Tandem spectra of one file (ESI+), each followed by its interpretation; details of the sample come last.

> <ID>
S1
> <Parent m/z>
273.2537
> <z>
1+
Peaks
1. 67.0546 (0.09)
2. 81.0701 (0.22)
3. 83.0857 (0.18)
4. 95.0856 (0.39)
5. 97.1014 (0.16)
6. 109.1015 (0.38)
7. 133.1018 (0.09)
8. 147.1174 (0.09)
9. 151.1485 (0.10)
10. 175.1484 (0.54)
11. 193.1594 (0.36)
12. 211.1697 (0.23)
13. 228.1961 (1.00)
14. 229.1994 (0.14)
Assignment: Neutral losses: C2H7N to 228.1961. Small ions: 151.1485 C11H19+, 109.1015 C8H13+, 97.1014 C7H13+, 95.0856 C7H11+, 83.0857 C6H11+, 81.0701 C6H9+, 67.0546 C5H7+. Tentative formulas, best first: C15H33N2O2+, score 0.15. Retention time: 246 s.

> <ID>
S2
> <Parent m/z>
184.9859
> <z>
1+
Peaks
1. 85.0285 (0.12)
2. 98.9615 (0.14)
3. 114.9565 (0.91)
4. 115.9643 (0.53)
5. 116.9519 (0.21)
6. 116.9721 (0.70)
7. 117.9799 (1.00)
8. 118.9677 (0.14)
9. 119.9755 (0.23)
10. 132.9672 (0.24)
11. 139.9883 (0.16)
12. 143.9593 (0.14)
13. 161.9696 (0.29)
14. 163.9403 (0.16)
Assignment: Reads as inorganic or metal-containing ion. Estimated probability 0.80. Retention time: 248 s.

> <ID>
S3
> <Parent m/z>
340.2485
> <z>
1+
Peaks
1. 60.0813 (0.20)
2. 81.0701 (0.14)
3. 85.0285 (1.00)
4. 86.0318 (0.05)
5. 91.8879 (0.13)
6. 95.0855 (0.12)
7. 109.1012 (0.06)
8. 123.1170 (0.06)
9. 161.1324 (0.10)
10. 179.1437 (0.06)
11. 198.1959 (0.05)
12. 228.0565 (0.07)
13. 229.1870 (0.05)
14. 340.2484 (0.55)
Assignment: Probably CAR 12:2, C19H33NO4, as [M+H]+. Estimated probability 0.77. Retention time: 249 s.
Peaks: 60.0813 C3H10N+; 81.0701 C6H9+; 85.0285 C4H5O2+; 95.0855 C7H11+; 109.1012 C8H13+; 123.1170 C9H15+; 161.1324 C12H17+ (C7H17NO4 lost); 179.1437 C12H19O+ (C7H15NO3 lost); 340.2484 C19H34NO4+ (precursor)

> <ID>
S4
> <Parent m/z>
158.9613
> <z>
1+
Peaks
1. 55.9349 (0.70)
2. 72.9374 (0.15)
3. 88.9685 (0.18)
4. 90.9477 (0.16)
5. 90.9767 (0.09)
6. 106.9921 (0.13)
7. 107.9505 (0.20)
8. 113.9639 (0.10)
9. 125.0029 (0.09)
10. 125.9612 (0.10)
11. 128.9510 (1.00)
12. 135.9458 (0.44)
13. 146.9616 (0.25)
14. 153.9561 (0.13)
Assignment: Reads as inorganic or metal-containing ion. Estimated probability 0.80. Retention time: 252 s.

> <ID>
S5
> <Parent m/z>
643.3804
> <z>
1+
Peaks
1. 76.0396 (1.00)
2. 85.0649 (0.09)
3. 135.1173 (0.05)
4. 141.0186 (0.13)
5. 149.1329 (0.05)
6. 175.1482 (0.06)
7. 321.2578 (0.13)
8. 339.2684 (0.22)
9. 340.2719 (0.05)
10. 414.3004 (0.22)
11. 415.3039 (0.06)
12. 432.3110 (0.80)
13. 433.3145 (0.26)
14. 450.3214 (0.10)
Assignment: Tentatively Glycochenodeoxycholic acid 3-glucuronide, CC(CCC(=O)NCC(=O)O)C1CCC2C3C(O)CC4CC(OC5OC(C(=O)O)C(O)C(O)C5O)CCC4(C)C3CCC12C or a related isomer (C32H51NO11, [M+NH4]+). Likely class: Steroids and steroid derivatives. Estimated probability 0.53. Retention time: 254 s.
Structure candidates for C32H51NO11 [M+NH4]+, most likely first: Glycochenodeoxycholic acid 3-glucuronide, CC(CCC(=O)NCC(=O)O)C1CCC2C3C(O)CC4CC(OC5OC(C(=O)O)C(O)C(O)C5O)CCC4(C)C3CCC12C, p=0.33; something else, p=0.67
Peaks: 76.0396 C2H6NO2+; 85.0649 C5H9O+; 135.1173 C10H15+; 141.0186 C6H5O4+; 149.1329 C11H17+; 175.1482 C13H19+; 321.2578 C24H33+; 339.2684 C24H35O+; 414.3004 C26H40NO3+; 432.3110 C26H42NO4+; 450.3214 C26H44NO5+ (C6H11NO6 lost)

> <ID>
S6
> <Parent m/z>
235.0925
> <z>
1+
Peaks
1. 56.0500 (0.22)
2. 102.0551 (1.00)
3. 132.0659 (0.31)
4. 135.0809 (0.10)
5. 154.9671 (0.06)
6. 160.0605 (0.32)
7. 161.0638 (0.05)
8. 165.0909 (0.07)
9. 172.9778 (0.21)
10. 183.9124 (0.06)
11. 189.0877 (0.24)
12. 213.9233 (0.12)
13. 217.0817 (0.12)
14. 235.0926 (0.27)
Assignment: Tentatively Ethylenediaminetriacetic acid, O=C(O)CNCCN(CC(=O)O)CC(=O)O (C8H14N2O6, [M+H]+). Estimated probability 0.67. Retention time: 254 s.
Structure candidates for C8H14N2O6 [M+H]+, most likely first: Ethylenediaminetriacetic acid, O=C(O)CNCCN(CC(=O)O)CC(=O)O, p=0.67; something else, p=0.33
Peaks: 56.0500 C3H6N+ (C5H9NO6 lost); 102.0551 C4H8NO2+ (C4H7NO4 lost); 132.0659 C5H10NO3+ (C3H5NO3 lost); 160.0605 C6H10NO4+ (C2H5NO2 lost); 189.0877 C7H13N2O4+ (CH2O2 lost); 217.0817 C8H13N2O5+ (H2O lost); 235.0926 C8H15N2O6+ (precursor)

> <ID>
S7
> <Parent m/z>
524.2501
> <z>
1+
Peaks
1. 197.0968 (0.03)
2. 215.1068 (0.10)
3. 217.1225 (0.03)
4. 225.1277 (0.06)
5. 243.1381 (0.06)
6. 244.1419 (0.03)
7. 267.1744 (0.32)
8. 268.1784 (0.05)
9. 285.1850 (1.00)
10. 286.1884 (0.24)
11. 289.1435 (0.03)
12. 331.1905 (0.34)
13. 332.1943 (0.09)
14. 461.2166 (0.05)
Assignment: C26H38NO10+; most likely C26H34O10 as [M+NH4]+. No structure assigned. Estimated probability 0.88. Retention time: 259 s.
Peaks: 215.1068 C14H15O2+; 225.1277 C16H17O+; 243.1381 C16H19O2+; 267.1744 C19H23O+; 285.1850 C19H25O2+; 331.1905 C20H27O4+ (C6H11NO6 lost); 461.2166 C25H33O8+ (CH5NO2 lost)

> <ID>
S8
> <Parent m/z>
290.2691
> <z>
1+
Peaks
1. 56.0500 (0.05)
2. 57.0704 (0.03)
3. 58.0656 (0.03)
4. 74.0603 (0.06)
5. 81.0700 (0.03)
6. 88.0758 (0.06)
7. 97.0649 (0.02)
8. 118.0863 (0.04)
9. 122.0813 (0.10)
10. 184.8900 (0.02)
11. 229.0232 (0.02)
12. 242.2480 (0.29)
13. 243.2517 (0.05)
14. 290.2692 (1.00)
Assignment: C16H36NO3+; most likely C16H35NO3 as [M+H]+. No structure assigned. Estimated probability 0.86. Retention time: 260 s.
Structure candidates for C16H35NO3 [M+H]+, most likely first: N,N-bis(2-hydroxyethyl)dodecan-1-amine oxide, CCCCCCCCCCCC[N+]([O-])(CCO)CCO, p=0.49; something else, p=0.51
Peaks: 56.0500 C3H6N+; 57.0704 C4H9+; 58.0656 C3H8N+; 74.0603 C3H8NO+; 81.0700 C6H9+; 88.0758 C4H10NO+; 97.0649 C6H9O+ (C10H27NO2 lost); 118.0863 C5H12NO2+ (C11H24O lost); 122.0813 C4H12NO3+ (C12H24 lost); 242.2480 C15H32NO+ (CH4O2 lost); 290.2692 C16H36NO3+ (precursor)

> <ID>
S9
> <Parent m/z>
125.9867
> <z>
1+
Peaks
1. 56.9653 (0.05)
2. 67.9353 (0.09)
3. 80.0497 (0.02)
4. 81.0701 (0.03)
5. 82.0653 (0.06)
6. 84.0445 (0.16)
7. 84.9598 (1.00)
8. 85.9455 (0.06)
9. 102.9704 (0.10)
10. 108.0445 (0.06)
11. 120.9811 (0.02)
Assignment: Likely calcium adduct ion: CaC3H4NO2+. Estimated probability 0.65. Retention time: 261 s.

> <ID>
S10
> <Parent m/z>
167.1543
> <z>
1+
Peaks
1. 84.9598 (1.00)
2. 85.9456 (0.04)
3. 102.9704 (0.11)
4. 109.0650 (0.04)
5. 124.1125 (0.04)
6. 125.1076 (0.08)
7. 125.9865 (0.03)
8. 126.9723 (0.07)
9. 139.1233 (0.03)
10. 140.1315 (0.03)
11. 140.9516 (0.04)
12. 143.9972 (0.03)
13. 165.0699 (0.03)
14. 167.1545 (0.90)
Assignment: Best ion formula, uncertain: C10H19N2+. The call may need more than this one scan. Some main peaks are unassigned, so the spectrum may be mixed. Retention time: 264 s.

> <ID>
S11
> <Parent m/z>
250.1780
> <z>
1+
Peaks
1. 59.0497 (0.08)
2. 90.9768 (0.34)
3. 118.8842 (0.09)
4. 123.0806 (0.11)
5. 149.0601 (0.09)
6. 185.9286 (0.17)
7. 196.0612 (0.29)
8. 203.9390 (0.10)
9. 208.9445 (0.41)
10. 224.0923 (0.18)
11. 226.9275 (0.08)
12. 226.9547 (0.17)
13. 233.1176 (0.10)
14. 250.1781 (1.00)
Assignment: Ion formula C13H25NNaO2+; adduct and structure open. This ion alone may not settle the call. Some main peaks are unassigned, so the spectrum may be mixed. Retention time: 264 s.

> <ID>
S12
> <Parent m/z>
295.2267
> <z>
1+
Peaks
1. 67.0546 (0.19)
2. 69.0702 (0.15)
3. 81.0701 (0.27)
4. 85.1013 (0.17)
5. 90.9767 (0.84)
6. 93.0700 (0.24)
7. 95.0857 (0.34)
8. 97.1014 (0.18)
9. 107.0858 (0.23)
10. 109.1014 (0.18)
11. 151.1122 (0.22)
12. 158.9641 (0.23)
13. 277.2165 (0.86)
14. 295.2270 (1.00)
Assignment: C18H31O3+; most likely C18H30O3 as [M+H]+. No structure assigned. Estimated probability 0.83. Retention time: 265 s.
Peaks: 67.0546 C5H7+; 69.0702 C5H9+; 81.0701 C6H9+; 85.1013 C6H13+; 93.0700 C7H9+; 95.0857 C7H11+; 97.1014 C7H13+ (C11H18O3 lost); 107.0858 C8H11+ (C10H20O3 lost); 109.1014 C8H13+ (C10H18O3 lost); 151.1122 C10H15O+ (C8H16O2 lost); 277.2165 C18H29O2+ (H2O lost); 295.2270 C18H31O3+ (precursor)

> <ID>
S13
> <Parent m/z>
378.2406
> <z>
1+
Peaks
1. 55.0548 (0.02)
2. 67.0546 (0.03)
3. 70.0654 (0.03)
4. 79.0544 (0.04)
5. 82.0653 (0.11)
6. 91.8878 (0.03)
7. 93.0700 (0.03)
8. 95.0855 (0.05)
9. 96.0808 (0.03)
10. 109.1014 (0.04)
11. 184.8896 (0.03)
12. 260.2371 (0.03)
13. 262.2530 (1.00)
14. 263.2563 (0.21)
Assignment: Ion formula C18H37NO5P+; adduct and structure open. Some main peaks are unassigned, so the spectrum may be mixed. Retention time: 267 s.

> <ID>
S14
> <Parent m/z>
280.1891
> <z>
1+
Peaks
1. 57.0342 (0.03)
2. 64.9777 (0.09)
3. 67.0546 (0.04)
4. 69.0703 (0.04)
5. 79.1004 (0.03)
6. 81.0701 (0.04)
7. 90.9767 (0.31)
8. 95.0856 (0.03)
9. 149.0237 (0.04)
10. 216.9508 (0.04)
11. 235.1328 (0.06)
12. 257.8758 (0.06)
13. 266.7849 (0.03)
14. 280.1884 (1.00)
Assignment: Ion formula C14H27NNaO3+; adduct and structure open. This ion alone may not settle the call. Retention time: 268 s.

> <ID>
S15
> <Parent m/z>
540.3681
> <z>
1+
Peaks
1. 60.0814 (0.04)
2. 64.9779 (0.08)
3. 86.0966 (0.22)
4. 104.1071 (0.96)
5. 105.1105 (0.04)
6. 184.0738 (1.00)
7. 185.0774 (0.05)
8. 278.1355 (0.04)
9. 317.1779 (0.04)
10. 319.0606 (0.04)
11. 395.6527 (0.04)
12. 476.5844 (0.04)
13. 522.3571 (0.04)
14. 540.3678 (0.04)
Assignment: Tentatively CCCCCCCCCCCCCCCCCC(=O)OCC(COP(=O)([O-])OCC[N+](C)(C)C)OO or a related isomer (C26H54NO8P, [M+H]+). Likely class: Glycerophospholipids. This scan alone may not settle the call. Estimated probability 0.51. Retention time: 268 s.
Peaks: 86.0966 C5H12N+; 104.1071 C5H14NO+; 184.0738 C5H15NO4P+; 522.3571 C26H53NO7P+ (H2O lost); 540.3678 C26H55NO8P+ (precursor)

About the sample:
Organism: Homo sapiens
Mass spectrometer: Q Exactive
Study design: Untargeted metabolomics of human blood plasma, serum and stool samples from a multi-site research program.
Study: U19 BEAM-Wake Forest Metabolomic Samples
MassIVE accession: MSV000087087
